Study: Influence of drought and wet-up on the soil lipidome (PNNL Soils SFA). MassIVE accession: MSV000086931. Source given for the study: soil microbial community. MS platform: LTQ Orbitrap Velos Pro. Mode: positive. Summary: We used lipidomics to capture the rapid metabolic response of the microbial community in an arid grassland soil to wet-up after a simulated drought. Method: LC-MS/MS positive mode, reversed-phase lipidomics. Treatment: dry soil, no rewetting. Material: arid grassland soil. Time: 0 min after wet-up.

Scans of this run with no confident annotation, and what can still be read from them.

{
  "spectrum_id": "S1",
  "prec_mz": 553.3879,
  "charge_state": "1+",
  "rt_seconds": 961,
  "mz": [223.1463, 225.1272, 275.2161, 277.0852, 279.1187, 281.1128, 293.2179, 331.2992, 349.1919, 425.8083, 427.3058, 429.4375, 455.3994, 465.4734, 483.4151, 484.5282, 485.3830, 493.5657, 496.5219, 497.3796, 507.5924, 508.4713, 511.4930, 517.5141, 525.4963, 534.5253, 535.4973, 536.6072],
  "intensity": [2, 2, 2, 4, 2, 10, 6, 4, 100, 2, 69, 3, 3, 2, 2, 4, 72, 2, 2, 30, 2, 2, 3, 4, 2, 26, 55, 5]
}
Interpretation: Ion formula probably C35H53O5+. This scan alone may not settle the call. Much of the strong signal is not assigned to this ion.

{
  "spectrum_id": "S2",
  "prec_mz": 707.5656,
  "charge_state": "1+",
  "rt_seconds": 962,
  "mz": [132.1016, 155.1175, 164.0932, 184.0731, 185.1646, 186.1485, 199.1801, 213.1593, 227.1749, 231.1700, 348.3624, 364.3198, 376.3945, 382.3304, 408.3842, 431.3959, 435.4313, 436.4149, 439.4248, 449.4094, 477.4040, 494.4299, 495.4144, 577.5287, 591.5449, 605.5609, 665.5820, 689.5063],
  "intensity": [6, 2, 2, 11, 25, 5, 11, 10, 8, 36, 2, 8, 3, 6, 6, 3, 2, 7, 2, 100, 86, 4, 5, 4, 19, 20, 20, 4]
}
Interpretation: By mass alone: 132.1016 C6H14NO2+. Ranked ion formulas (unconfirmed): C40H75N4O6+ (92% of fragment height).

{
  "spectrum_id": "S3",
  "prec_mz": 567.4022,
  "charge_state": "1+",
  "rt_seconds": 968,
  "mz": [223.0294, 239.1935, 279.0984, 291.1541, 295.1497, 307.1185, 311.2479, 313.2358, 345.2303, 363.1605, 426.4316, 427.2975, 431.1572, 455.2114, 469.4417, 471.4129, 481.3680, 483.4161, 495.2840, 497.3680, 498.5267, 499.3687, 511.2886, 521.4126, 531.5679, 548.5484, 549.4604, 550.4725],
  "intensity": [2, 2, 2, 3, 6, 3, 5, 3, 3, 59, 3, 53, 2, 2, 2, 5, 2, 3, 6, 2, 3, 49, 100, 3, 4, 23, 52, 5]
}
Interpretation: Ion formula probably C36H55O5+. This scan alone may not settle the call. Much of the strong signal is not assigned to this ion.

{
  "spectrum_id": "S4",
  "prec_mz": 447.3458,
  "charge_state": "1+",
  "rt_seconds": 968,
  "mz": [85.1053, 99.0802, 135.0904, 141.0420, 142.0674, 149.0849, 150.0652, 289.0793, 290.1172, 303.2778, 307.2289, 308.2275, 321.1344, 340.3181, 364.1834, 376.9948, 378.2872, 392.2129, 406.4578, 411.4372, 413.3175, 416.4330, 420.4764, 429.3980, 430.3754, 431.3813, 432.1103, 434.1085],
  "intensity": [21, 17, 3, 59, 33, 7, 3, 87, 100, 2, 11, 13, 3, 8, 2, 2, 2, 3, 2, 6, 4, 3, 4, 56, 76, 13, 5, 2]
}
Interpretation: Ion formula probably C28H47O4+. Much of the strong signal is not assigned to this ion.

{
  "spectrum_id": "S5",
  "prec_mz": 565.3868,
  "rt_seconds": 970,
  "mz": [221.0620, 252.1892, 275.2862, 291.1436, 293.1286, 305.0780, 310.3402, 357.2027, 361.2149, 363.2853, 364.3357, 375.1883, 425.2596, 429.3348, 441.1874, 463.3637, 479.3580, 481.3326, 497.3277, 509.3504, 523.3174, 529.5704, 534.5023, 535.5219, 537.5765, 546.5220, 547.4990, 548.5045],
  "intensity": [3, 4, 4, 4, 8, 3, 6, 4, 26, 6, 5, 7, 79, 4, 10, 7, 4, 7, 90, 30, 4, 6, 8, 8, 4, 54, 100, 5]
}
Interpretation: Ion formula probably C36H53O5+. This scan alone may not settle the call.

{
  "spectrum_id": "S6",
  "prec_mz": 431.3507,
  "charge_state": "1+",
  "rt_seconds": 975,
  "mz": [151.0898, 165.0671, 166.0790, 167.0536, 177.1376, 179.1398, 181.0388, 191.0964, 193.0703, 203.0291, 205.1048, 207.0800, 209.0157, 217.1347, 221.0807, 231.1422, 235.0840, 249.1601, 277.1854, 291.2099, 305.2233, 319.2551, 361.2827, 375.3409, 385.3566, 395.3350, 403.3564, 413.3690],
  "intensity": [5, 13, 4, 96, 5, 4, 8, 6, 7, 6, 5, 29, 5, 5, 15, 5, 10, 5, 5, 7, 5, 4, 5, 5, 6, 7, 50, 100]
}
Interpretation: Ion formula probably C28H47O3+. This scan alone may not settle the call. Much of the strong signal is not assigned to this ion.

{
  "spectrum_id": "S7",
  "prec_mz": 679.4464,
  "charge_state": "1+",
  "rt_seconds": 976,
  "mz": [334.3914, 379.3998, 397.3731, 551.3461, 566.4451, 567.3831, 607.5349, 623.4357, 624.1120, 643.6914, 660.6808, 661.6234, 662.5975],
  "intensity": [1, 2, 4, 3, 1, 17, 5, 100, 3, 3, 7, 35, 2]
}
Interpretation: Ion formula probably C42H64O5P+. This scan alone may not settle the call. Much of the strong signal is not assigned to this ion.

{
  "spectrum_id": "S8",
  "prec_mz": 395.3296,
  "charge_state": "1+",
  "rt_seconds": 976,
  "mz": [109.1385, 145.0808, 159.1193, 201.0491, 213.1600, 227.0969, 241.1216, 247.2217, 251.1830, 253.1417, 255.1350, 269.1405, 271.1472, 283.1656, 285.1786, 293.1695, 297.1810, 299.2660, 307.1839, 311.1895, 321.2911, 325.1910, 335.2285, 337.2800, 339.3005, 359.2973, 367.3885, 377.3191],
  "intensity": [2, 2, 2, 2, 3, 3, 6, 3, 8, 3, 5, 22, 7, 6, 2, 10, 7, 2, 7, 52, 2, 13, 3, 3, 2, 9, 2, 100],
  "assignment": ["", "", "", "", "", "", "", "", "", "", "", "", "", "", "", "", "", "", "", "", "", "", "", "", "", "", "", "C28H41+"]
}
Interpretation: Ion formula probably C28H43O+. Class: Steroids and steroid derivatives.
Structure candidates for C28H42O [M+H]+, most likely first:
  dehydroergosterol, CC(C)C(C)C=CC(C)C1CCC2C3=CC=C4CC(O)CCC4(C)C3=CCC21C, p=22%
  Ergosta-4,6,8,22E-tetraen-11beta-OL, CC(C)C(C)C=CC(C)C1CCC2C3=C(C(O)CC21C)C1(C)CCCC=C1C=C3, p=4%
  (3beta,22E,24R)-Ergosta-4,6,8(14),22-tetraen-3-ol, CC(C)C(C)C=CC(C)C1CCC2=C3C=CC4=CC(O)CCC4(C)C3CCC21C, p=4%
  none of these, p=70%
